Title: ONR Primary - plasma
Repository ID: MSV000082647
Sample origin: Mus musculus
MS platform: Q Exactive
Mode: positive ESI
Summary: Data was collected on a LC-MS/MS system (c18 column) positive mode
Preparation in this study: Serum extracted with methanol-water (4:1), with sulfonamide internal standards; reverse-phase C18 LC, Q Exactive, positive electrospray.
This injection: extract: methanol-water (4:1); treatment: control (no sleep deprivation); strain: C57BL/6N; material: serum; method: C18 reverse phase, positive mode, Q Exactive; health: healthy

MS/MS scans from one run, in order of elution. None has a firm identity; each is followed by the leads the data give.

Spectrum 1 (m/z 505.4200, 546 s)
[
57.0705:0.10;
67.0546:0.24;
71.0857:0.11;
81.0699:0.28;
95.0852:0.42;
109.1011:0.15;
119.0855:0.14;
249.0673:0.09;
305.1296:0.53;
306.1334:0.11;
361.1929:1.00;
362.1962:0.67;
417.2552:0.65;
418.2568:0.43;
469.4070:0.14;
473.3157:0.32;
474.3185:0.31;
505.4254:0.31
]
Low-mass fragments fit 119.0855 C9H11+, 109.1011 C8H13+, 95.0852 C7H11+, 81.0699 C6H9+, 71.0857 C5H11+, 67.0546 C5H7+, 57.0705 C4H9+.

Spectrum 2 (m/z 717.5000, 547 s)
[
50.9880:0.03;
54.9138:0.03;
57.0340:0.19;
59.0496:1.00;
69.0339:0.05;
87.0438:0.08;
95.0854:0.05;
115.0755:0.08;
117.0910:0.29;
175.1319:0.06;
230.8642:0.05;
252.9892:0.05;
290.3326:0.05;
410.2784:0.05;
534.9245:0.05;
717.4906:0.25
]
Low-mass fragments fit 117.0910 C6H13O2+, 115.0755 C6H11O2+, 87.0438 C4H7O2+, 69.0339 C4H5O+, 59.0496 C3H7O+, 57.0340 C3H5O+.

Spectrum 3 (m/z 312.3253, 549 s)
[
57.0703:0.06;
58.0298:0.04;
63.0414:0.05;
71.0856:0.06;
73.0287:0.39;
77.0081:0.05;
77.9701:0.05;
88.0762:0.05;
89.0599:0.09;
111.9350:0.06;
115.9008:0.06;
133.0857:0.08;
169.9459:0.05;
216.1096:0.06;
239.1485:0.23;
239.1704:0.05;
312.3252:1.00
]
Tentative composition C20H42NO+. A better scan would help confirm this.

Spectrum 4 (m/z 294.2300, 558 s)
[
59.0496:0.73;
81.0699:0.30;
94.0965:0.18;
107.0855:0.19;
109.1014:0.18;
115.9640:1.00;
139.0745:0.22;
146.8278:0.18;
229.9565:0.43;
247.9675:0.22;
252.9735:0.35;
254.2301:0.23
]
Low-mass fragments fit 81.0699 C6H9+, 59.0496 C3H7O+.

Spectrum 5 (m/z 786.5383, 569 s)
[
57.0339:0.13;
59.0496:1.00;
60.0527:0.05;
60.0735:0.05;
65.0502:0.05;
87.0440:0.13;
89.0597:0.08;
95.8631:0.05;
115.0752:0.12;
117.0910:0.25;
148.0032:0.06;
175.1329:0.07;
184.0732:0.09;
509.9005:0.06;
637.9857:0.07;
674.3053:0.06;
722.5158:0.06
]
Low-mass fragments fit 117.0910 C6H13O2+, 115.0752 C6H11O2+, 89.0597 C4H9O2+, 87.0440 C4H7O2+, 59.0496 C3H7O+, 57.0339 C3H5O+.

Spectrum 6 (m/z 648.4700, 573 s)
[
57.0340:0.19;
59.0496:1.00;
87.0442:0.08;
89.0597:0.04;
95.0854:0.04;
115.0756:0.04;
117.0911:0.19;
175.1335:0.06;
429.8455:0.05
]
Low-mass fragments fit 117.0911 C6H13O2+, 87.0442 C4H7O2+, 59.0496 C3H7O+, 57.0340 C3H5O+. Candidate ion formulas, none certain: C34H66NO10+ (score 0.13, explains 93%).

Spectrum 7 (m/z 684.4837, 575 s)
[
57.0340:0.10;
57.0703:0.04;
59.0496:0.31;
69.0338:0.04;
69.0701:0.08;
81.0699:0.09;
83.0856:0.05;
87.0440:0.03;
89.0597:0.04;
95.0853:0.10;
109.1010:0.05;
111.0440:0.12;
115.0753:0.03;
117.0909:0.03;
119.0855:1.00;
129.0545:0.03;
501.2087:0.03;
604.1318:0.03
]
Candidate ion formulas, none certain: C41H66NO7+ (score 0.64, explains 91%). The first would be C41H65NO7 as [M+H]+. If C41H66NO7+: peaks explained: 119.0855 C9H11+, 111.0440 C6H7O2+, 109.1010 C8H13+, 95.0853 C7H11+, 83.0856 C6H11+, 81.0699 C6H9+, 69.0701 C5H9+, 59.0496 C3H7O+, 57.0703 C4H9+, 57.0340 C3H5O+.

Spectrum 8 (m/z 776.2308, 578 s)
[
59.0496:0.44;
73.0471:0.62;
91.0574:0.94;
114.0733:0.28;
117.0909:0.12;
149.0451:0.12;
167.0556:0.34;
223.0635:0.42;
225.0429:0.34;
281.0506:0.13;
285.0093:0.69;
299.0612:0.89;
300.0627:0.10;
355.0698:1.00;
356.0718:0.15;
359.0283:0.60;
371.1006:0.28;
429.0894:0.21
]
Low-mass fragments fit 117.0909 C6H13O2+, 59.0496 C3H7O+.

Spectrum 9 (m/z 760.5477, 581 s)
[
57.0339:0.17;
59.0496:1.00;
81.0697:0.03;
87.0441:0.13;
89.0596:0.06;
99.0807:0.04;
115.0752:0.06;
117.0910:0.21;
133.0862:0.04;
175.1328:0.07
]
Low-mass fragments fit 117.0910 C6H13O2+, 115.0752 C6H11O2+, 89.0596 C4H9O2+, 87.0441 C4H7O2+, 59.0496 C3H7O+, 57.0339 C3H5O+.

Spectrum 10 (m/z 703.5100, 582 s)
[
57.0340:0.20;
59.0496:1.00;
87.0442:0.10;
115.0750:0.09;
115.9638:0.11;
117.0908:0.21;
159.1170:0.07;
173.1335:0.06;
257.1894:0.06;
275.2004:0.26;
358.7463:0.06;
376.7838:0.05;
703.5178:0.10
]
Low-mass fragments fit 159.1170 C12H15+, 117.0908 C6H13O2+, 115.0750 C6H11O2+, 87.0442 C4H7O2+, 59.0496 C3H7O+, 57.0340 C3H5O+. Candidate ion formulas, none certain: C37H71N2O10+ (score 0.49, explains 77%).

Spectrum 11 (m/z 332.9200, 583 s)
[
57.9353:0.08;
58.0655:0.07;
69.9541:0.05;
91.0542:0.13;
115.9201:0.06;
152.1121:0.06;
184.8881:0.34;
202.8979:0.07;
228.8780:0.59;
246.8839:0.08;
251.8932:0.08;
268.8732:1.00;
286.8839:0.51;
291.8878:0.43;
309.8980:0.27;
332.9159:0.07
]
Likely inorganic or metal-containing ion.

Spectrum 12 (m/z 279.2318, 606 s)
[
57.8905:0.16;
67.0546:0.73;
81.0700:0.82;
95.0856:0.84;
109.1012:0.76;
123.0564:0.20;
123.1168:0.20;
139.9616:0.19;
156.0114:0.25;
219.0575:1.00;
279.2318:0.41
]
Composition C18H31O2+; not identified further. Class: Fatty Acyls.
Annotated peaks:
279.2318 C18H31O2+ (precursor)
123.1168 C9H15+
109.1012 C8H13+
95.0856 C7H11+
81.0700 C6H9+
67.0546 C5H7+

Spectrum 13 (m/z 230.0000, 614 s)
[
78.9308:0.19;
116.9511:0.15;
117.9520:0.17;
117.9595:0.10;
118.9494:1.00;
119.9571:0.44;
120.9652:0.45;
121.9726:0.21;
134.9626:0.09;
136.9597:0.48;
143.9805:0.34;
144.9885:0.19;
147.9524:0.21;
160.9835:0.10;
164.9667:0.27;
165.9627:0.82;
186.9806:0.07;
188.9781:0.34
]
Likely inorganic or metal-containing ion.

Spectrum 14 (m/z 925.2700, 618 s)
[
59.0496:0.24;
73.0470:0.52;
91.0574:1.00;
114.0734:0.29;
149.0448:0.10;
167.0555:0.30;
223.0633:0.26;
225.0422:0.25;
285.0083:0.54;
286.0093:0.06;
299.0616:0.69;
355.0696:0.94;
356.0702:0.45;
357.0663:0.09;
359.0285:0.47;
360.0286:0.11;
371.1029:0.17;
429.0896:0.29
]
Likely siloxane background ion.

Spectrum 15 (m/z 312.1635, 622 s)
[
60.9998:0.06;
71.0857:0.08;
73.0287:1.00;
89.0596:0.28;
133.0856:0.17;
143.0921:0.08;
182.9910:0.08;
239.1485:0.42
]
Ion C12H26NO8+, likely [M+NH4]+ of C12H22O8; structure open.
Annotated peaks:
239.1485 C10H23O6+
133.0856 C6H13O3+
89.0596 C4H9O2+
73.0287 C3H5O2+
71.0857 C5H11+
Structure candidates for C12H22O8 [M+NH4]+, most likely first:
O=COCCOCCOCCOCCOCCOC=O (in silico) 16%
O=C(O)CCOCCOCCOCCOCCC(=O)O 5%
none of these 79%

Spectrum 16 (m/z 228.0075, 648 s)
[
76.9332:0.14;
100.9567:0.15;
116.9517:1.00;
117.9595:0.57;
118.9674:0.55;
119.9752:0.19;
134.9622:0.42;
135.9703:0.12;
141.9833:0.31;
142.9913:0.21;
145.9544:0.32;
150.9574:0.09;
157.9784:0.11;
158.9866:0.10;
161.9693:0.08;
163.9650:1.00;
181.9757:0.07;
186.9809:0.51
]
Likely inorganic or metal-containing ion.

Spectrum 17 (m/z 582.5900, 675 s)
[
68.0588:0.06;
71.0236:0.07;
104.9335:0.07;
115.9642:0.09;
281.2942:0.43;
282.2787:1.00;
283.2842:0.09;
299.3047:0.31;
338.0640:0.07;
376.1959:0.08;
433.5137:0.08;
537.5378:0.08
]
Tentatively N-[2-(hexadecanoylamino)ethyl]octadecanamide, CCCCCCCCCCCCCCCCCC(=O)NCCNC(=O)CCCCCCCCCCCCCCC or a related isomer (C36H72N2O2, [M+NH4]+).
Annotated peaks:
299.3047 C18H39N2O+
282.2787 C18H36NO+
281.2942 C18H37N2+
71.0236 C2H3N2O+
Structure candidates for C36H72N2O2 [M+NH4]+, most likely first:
N-[2-(hexadecanoylamino)ethyl]octadecanamide, CCCCCCCCCCCCCCCCCC(=O)NCCNC(=O)CCCCCCCCCCCCCCC 63%
none of these 37%

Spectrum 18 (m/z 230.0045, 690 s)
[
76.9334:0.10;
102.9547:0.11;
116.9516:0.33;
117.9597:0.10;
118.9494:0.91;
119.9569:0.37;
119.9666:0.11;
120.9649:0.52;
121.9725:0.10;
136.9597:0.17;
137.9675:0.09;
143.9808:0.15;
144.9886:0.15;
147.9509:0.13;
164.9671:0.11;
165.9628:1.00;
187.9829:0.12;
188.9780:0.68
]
Likely inorganic or metal-containing ion.

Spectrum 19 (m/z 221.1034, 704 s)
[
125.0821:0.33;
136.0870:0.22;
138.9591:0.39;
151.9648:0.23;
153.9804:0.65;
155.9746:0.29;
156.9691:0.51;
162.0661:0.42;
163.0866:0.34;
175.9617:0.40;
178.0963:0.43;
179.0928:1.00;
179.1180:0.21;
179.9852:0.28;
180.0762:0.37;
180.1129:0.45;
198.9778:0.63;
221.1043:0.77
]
Mass differences fit C2H2O to 179.0928. Low-mass fragments fit 136.0870 C7H10N3+, 125.0821 C5H9N4+.

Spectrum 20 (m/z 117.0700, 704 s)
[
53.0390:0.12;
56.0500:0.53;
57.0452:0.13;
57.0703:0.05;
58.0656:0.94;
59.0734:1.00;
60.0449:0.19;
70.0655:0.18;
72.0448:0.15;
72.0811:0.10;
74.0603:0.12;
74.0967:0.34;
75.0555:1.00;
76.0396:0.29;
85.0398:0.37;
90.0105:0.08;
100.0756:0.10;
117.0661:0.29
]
Unknown.

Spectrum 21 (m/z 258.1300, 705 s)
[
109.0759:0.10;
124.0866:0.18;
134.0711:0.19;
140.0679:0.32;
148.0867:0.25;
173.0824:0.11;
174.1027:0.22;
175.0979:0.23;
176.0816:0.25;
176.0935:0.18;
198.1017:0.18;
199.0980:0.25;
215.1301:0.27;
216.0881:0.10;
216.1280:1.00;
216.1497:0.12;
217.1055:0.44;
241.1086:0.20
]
No annotation.

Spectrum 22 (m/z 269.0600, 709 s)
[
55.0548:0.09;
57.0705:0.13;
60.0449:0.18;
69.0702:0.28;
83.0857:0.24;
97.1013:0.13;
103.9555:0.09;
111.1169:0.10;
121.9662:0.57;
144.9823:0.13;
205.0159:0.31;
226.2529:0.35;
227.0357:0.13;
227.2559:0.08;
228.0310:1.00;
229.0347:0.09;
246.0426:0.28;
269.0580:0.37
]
Low-mass fragments fit 83.0857 C6H11+, 69.0702 C5H9+, 60.0449 C2H6NO+, 57.0705 C4H9+, 55.0548 C4H7+.

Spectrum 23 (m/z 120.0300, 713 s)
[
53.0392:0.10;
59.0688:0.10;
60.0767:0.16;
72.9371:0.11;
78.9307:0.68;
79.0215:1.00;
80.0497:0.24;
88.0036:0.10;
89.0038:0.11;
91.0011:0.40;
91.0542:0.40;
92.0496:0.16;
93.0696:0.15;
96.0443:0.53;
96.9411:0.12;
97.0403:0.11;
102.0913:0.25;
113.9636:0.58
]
Low-mass fragments fit 53.0392 C4H5+.

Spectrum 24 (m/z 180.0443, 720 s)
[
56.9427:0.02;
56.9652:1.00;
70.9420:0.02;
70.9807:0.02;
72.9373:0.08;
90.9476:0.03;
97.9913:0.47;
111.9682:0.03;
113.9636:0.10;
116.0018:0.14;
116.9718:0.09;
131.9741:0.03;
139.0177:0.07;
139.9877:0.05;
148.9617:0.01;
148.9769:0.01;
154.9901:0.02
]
Reads as calcium adduct ion (CaC6H10N3O+).
